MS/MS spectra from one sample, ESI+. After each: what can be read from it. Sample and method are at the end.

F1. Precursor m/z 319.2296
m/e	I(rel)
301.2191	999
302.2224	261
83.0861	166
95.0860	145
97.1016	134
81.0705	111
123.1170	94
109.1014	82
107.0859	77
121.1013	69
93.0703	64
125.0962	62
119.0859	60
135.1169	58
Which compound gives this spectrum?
Tentative formulas, best first: C17H35O3S+ (85% of fragment height). Top candidate: [M+H]+ of C17H34O3S. Assuming C17H35O3S+: fragments: 301.2191 C17H33O2S+, 135.1169 C10H15+, 123.1170 C9H15+, 119.0859 C9H11+, 109.1014 C8H13+, 107.0859 C8H11+, 97.1016 C7H13+, 95.0860 C7H11+, 93.0703 C7H9+, 83.0861 C6H11+, 81.0705 C6H9+. Neutral losses: H2O to 301.2191. Elutes at 299 s.

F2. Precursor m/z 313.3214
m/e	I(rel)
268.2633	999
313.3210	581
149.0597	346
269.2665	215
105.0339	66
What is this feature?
Likely N-[3-(dimethylamino)propyl]tetradecanamide, CCCCCCCCCCCCCC(=O)NCCCN(C)C or a close isomer (C19H40N2O, [M+H]+). Likely class: Fatty Acyls. Elutes at 300 s.
Peaks: 268.2633 C17H34NO+ (C2H7N lost) | 313.3210 precursor
Structure candidates for C19H40N2O [M+H]+, most likely first: N-[3-(dimethylamino)propyl]tetradecanamide, CCCCCCCCCCCCCC(=O)NCCCN(C)C, p=78% | other, p=22%

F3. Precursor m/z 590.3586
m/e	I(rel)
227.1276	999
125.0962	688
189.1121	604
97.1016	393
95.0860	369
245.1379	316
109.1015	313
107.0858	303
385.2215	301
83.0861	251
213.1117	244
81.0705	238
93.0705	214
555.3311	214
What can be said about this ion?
Low-mass fragments fit 109.1015 C8H13+, 107.0858 C8H11+, 97.1016 C7H13+, 95.0860 C7H11+, 93.0705 C7H9+, 83.0861 C6H11+, 81.0705 C6H9+. Elutes at 300 s.

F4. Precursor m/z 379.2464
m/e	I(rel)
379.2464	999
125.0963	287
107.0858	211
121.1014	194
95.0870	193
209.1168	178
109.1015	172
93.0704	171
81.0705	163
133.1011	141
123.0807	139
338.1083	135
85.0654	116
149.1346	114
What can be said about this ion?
C22H35O5+; most likely C22H34O5 as [M+H]+. No structure assigned. Elutes at 301 s.
Peaks: 81.0705 C6H9+ | 85.0654 C5H9O+ | 93.0704 C7H9+ | 107.0858 C8H11+ | 109.1015 C8H13+ | 133.1011 C10H13+ | 209.1168 C12H17O3+ | 379.2464 precursor

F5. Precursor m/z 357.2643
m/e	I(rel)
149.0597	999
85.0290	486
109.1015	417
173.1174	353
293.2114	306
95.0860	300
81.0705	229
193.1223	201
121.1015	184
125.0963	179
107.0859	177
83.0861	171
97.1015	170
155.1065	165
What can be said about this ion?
Tentative formulas, best first: C20H37O5+ (96% of fragment height). Top candidate: [M+H]+ of C20H36O5. Assuming C20H37O5+: main product ions: 293.2114 C18H29O3+, 193.1223 C12H17O2+, 173.1174 C9H17O3+, 155.1065 C9H15O2+, 149.0597 C9H9O2+, 109.1015 C8H13+, 107.0859 C8H11+, 97.1015 C7H13+, 95.0860 C7H11+, 85.0290 C4H5O2+, 83.0861 C6H11+, 81.0705 C6H9+. Elutes at 302 s.

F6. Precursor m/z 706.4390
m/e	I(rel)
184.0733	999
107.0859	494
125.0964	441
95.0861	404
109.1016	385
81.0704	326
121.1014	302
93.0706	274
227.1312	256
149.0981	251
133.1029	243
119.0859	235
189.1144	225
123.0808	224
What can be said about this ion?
Low-mass fragments fit 119.0859 C9H11+, 109.1016 C8H13+, 107.0859 C8H11+, 95.0861 C7H11+, 93.0706 C7H9+, 81.0704 C6H9+. Elutes at 302 s.

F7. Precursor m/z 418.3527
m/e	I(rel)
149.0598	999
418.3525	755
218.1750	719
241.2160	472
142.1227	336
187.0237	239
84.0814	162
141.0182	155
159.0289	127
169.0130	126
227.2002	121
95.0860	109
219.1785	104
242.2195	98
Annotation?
Tentative formulas, best first: C23H48NO5+ (83% of fragment height). Assuming C23H48NO5+: assigned ions: 241.2160 C15H29O2+, 227.2002 C14H27O2+, 218.1750 C11H24NO3+, 149.0598 C9H9O2+, 95.0860 C7H11+. Elutes at 303 s.

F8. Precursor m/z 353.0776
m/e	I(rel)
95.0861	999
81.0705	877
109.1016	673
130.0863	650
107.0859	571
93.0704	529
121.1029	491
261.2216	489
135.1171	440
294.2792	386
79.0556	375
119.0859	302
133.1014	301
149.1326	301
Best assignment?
Low-mass fragments fit 149.1326 C11H17+, 135.1171 C10H15+, 133.1014 C10H13+, 130.0863 C6H12NO2+, 119.0859 C9H11+, 109.1016 C8H13+, 107.0859 C8H11+, 95.0861 C7H11+, 93.0704 C7H9+, 81.0705 C6H9+. Elutes at 304 s.

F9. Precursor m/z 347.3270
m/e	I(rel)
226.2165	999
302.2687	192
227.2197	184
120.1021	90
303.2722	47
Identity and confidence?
Neutral losses: C2H7N to 302.2687. Low-mass fragments fit 120.1021 C5H14NO2+. Elutes at 305 s.

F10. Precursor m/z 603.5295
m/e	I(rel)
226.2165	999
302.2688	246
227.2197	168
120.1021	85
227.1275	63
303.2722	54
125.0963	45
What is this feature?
Tentative composition C34H71N2O6+. Elutes at 306 s.
Peaks: 120.1021 C5H14NO2+ | 226.2165 C14H28NO+ | 227.1275 C12H19O4+ | 302.2688 C17H36NO3+

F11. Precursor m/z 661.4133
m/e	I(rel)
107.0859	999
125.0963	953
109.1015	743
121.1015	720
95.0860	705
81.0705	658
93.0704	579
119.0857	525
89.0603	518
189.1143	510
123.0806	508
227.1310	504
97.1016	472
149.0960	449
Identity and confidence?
Low-mass fragments fit 149.0960 C10H13O+, 119.0857 C9H11+, 109.1015 C8H13+, 107.0859 C8H11+, 97.1016 C7H13+, 95.0860 C7H11+, 93.0704 C7H9+, 89.0603 C4H9O2+, 81.0705 C6H9+. Elutes at 308 s.

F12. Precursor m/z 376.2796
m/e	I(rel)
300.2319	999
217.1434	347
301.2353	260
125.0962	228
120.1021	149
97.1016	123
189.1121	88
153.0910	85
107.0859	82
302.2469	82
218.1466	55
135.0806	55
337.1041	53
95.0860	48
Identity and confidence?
Low-mass fragments fit 120.1021 C5H14NO2+, 107.0859 C8H11+, 97.1016 C7H13+. Elutes at 311 s.

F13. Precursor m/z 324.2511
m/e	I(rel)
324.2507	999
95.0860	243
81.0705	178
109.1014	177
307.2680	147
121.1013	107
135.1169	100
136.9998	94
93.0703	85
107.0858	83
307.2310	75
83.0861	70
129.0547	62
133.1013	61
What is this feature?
C17H35NNaO3+; most likely C17H35NO3 as [M+Na]+. No structure assigned. Likely class: Fatty Acyls. Another ion of the same compound would help confirm this. Elutes at 312 s.
Peaks: 81.0705 C6H9+ | 83.0861 C6H11+ | 93.0703 C7H9+ | 95.0860 C7H11+ | 107.0858 C8H11+ | 109.1014 C8H13+ | 129.0547 C6H9O3+ | 133.1013 C10H13+ | 135.1169 C10H15+ | 324.2507 precursor

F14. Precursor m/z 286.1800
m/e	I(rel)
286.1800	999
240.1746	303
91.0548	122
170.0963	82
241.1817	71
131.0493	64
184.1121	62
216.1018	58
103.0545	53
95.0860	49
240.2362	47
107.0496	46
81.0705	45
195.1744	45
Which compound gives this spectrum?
[M+H]+ of C18H23NO2; best candidate, uncertain: 2-(2-pentylpyrrol-1-yl)-3-phenylpropanoic acid, CCCCCc1cccn1C(Cc1ccccc1)C(=O)O. Elutes at 317 s.
Peaks: 81.0705 C6H9+ | 91.0548 C7H7+ | 95.0860 C7H11+ | 103.0545 C8H7+ | 107.0496 C7H7O+ | 131.0493 C9H7O+ | 170.0963 C12H12N+ | 184.1121 C13H14N+ | 216.1018 C13H14NO2+ (C5H10 lost) | 240.1746 C17H22N+ (CH2O2 lost) | 241.1817 C17H23N+• | 286.1800 precursor
Structure candidates for C18H23NO2 [M+H]+, most likely first: 2-(2-pentylpyrrol-1-yl)-3-phenylpropanoic acid, CCCCCc1cccn1C(Cc1ccccc1)C(=O)O, p=60% | other, p=40%

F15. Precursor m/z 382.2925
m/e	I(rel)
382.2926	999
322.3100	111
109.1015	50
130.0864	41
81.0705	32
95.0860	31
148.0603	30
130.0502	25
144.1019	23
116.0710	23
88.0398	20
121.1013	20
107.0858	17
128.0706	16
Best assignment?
Low-mass fragments fit 144.1019 C7H14NO2+, 130.0864 C6H12NO2+, 130.0502 C5H8NO3+, 128.0706 C6H10NO2+, 116.0710 C5H10NO2+, 109.1015 C8H13+, 107.0858 C8H11+, 95.0860 C7H11+, 88.0398 C3H6NO2+, 81.0705 C6H9+. Elutes at 320 s.

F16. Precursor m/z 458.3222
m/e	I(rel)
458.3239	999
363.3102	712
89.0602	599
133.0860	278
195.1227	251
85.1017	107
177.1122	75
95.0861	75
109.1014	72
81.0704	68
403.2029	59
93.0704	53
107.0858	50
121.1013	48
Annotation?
Tentative formulas, best first: C23H44N3O6+ (90% of fragment height). Low-mass fragments fit 133.0860 C6H13O3+, 109.1014 C8H13+, 107.0858 C8H11+, 95.0861 C7H11+, 93.0704 C7H9+, 89.0602 C4H9O2+, 85.1017 C6H13+, 81.0704 C6H9+. Elutes at 323 s.

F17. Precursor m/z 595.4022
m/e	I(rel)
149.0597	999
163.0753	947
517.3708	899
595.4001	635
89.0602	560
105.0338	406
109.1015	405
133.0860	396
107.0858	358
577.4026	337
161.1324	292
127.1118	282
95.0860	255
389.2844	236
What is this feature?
Low-mass fragments fit 161.1324 C12H17+, 133.0860 C6H13O3+, 127.1118 C8H15O+, 109.1015 C8H13+, 107.0858 C8H11+, 95.0860 C7H11+, 89.0602 C4H9O2+. Elutes at 324 s.

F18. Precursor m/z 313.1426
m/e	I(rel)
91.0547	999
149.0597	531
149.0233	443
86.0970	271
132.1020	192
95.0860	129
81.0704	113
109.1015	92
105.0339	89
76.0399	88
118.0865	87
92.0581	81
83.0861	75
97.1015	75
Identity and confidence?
Tentative formulas, best first: C14H22ClN4O2+ (90% of fragment height). Low-mass fragments fit 132.1020 C6H14NO2+, 118.0865 C5H12NO2+, 109.1015 C8H13+, 97.1015 C7H13+, 95.0860 C7H11+, 91.0547 C7H7+, 86.0970 C5H12N+, 83.0861 C6H11+, 81.0704 C6H9+, 76.0399 C2H6NO2+. Elutes at 324 s.

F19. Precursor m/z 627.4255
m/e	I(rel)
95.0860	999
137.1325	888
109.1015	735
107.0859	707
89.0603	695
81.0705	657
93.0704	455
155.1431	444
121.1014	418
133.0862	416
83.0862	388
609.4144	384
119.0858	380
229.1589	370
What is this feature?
Tentative composition C38H59O7+. Elutes at 327 s.
Peaks: 81.0705 C6H9+ | 83.0862 C6H11+ | 93.0704 C7H9+ | 95.0860 C7H11+ | 107.0859 C8H11+ | 109.1015 C8H13+ | 119.0858 C9H11+ | 137.1325 C10H17+ | 155.1431 C10H19O+ | 229.1589 C16H21O+ | 609.4144 C38H57O6+ (H2O lost)

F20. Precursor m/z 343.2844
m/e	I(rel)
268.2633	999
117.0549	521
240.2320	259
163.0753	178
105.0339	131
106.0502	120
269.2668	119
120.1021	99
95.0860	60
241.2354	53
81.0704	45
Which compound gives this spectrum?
Low-mass fragments fit 120.1021 C5H14NO2+, 117.0549 C5H9O3+, 106.0502 C3H8NO3+, 95.0860 C7H11+. Elutes at 331 s.

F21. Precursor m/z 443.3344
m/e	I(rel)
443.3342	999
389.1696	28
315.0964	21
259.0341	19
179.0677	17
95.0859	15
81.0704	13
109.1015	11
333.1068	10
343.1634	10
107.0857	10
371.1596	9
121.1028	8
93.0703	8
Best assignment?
Ion formula C23H48NaO6+; adduct and structure open. Another ion of the same compound would help confirm this. Elutes at 333 s.

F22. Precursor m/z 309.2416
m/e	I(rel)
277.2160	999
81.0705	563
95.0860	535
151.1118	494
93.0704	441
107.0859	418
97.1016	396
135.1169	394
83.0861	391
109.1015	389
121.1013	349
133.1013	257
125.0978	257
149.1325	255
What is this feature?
Probably FA 18:3;O methyl ester, C19H32O3, as [M+H]+. Elutes at 338 s.
Peaks: 81.0705 C6H9+ | 83.0861 C6H11+ | 93.0704 C7H9+ | 95.0860 C7H11+ | 97.1016 C7H13+ | 107.0859 C8H11+ | 109.1015 C8H13+ | 133.1013 C10H13+ | 135.1169 C10H15+ | 149.1325 C11H17+ | 151.1118 C10H15O+ | 277.2160 C18H29O2+ (CH4O lost)

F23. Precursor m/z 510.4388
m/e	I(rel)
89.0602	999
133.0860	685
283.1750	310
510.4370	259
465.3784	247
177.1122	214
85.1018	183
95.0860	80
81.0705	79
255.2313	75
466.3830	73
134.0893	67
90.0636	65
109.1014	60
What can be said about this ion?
Tentative composition C27H60NO7+. This scan alone may not settle the call. Elutes at 339 s.
Peaks: 81.0705 C6H9+ | 85.1018 C6H13+ | 95.0860 C7H11+ | 109.1014 C8H13+ | 255.2313 C16H31O2+ | 283.1750 C12H27O7+ | 465.3784 C25H53O7+ (C2H7N lost) | 510.4370 precursor
Structure candidates for C27H56O7 [M+NH4]+, most likely first: CCCCCCCCCCCCCCCOCCOCCOCCOCCOCCOCCO, p=27% | other, p=73%

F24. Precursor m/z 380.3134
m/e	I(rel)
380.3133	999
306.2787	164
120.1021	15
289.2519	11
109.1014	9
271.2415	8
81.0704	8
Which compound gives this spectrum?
C21H43NNaO3+; most likely C21H43NO3 as [M+Na]+. No structure assigned. Another ion of the same compound would help confirm this. Elutes at 339 s.
Peaks: 81.0704 C6H9+ | 109.1014 C8H13+ | 120.1021 C5H14NO2+ | 271.2415 C20H31+ | 289.2519 C20H33O+ (CH10NNaO2 lost) | 306.2787 C20H36NO+ (CH7NaO2 lost) | 380.3133 precursor

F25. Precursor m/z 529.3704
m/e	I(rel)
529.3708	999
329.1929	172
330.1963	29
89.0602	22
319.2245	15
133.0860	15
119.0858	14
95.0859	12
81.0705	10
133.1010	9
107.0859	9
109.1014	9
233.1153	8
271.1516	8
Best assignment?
Low-mass fragments fit 133.1010 C10H13+, 133.0860 C6H13O3+, 119.0858 C9H11+, 107.0859 C8H11+, 95.0859 C7H11+, 89.0602 C4H9O2+, 81.0705 C6H9+. Elutes at 341 s.

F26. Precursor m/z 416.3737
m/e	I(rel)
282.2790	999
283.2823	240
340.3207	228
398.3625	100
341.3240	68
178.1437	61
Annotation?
Tentatively N-[2-[2-(2-hydroxypropoxy)propoxy]ethyl]hexadecanamide, CCCCCCCCCCCCCCCC(=O)NCCOCC(C)OCC(C)O or a related isomer (C24H49NO4, [M+H]+). Likely class: Fatty Acyls. Elutes at 341 s.
Peaks: 178.1437 C8H20NO3+ | 282.2790 C18H36NO+ | 340.3207 C21H42NO2+ (C3H8O2 lost) | 398.3625 C24H48NO3+ (H2O lost)
Structure candidates for C24H49NO4 [M+H]+, most likely first: N-[2-[2-(2-hydroxypropoxy)propoxy]ethyl]hexadecanamide, CCCCCCCCCCCCCCCC(=O)NCCOCC(C)OCC(C)O, p=62% | other, p=38%

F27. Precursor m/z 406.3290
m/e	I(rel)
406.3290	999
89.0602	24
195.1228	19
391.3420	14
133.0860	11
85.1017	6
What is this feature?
Tentative composition C23H45NNaO3+. Another ion of the same compound would help confirm this. Elutes at 342 s.
Peaks: 85.1017 C6H13+ | 406.3290 precursor

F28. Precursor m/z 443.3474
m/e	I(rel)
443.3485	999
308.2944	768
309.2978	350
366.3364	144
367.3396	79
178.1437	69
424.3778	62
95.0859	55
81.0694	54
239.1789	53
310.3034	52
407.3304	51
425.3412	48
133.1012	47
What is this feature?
Low-mass fragments fit 133.1012 C10H13+, 95.0859 C7H11+, 81.0694 C6H9+. Elutes at 343 s.

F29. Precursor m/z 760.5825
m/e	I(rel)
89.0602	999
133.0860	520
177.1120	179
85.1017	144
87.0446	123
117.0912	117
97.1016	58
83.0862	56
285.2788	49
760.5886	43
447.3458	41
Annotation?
Low-mass fragments fit 133.0860 C6H13O3+, 117.0912 C6H13O2+, 97.1016 C7H13+, 89.0602 C4H9O2+, 87.0446 C4H7O2+, 85.1017 C6H13+, 83.0862 C6H11+. Elutes at 343 s.

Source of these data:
Sample origin: Homo sapiens
MS platform: Q Exactive
Preparation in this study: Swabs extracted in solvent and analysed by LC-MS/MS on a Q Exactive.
Material: skin swab
Title: MS Group 3 through 3
